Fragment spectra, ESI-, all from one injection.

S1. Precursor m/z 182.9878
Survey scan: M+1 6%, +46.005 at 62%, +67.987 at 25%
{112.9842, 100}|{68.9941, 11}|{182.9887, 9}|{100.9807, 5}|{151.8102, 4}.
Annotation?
Reads as inorganic or metal-containing ion. A better scan would help confirm this. Estimated probability 0.78. tR 12.5 min. Collision energy 21.5.

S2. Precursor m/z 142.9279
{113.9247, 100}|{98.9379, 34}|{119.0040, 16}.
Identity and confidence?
Reads as inorganic or metal-containing ion. A better scan would help confirm this. Estimated probability 0.78. tR 12.5 min. Collision energy 21.5.

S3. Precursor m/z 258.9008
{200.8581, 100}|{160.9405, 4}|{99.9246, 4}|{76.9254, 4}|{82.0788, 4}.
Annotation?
Reads as inorganic or metal-containing ion. Estimated probability 0.65. tR 12.5 min. Collision energy 21.5.

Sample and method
Sample origin: Solanum lycopersicum
Instrument: Thermo Q Exactive Plus Orbitrap
Method: C30 reversed phase, negative mode
Material: roots
Strain: Moneymaker
Extract: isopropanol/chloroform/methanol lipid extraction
Treatment: hypoxia (48 h waterlogging)
Sample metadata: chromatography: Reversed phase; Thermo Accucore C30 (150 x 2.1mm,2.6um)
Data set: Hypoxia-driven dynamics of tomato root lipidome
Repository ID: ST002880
